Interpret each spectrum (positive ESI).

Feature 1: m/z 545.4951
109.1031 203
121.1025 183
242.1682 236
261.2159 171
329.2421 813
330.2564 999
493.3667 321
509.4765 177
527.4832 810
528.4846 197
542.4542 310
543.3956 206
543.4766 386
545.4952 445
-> Tentative composition C36H65O3+. This scan alone may not settle the call. Elutes at 831 s.

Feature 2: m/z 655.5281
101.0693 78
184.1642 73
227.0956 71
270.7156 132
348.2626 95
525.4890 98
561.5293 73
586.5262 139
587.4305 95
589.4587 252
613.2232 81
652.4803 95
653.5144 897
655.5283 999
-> Tentative composition C42H71O5+. This scan alone may not settle the call. Elutes at 834 s.

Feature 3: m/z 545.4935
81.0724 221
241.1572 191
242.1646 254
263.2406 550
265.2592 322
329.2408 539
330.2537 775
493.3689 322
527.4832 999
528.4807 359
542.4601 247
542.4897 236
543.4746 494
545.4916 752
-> Tentative composition C36H65O3+. Elutes at 834 s.

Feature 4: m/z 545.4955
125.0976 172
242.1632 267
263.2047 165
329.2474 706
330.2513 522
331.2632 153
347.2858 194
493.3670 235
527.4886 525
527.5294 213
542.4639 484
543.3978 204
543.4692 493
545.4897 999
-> Tentative composition C36H65O3+. This scan alone may not settle the call. Some main peaks are unassigned, so the spectrum may be mixed. Elutes at 835 s.

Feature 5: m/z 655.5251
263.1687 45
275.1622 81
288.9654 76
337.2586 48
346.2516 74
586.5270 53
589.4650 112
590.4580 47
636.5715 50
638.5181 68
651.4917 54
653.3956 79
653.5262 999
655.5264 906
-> Likely inorganic or metal-containing ion. This scan alone may not settle the call. Elutes at 835 s.

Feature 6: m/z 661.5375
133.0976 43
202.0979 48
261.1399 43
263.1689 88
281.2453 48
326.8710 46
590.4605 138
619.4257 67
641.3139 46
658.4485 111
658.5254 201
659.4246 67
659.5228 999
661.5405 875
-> Tentative composition C39H74NaO6+. Another ion of the same compound would help confirm this. Elutes at 835 s.

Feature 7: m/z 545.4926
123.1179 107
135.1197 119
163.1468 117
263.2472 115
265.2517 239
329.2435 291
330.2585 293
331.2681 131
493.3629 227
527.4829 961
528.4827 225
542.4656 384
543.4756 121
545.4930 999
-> Tentative composition C36H65O3+. Elutes at 836 s.

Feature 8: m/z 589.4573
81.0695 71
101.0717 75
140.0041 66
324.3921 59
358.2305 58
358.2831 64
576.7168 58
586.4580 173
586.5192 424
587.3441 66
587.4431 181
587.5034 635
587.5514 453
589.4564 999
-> Low-mass fragments fit 81.0695 C6H9+. Elutes at 836 s.

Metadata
Species: Mus musculus
Instrument: maXis
Preparation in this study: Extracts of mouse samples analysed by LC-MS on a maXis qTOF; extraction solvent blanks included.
Genotype: Cd8a knockout
Model: STAM
Study: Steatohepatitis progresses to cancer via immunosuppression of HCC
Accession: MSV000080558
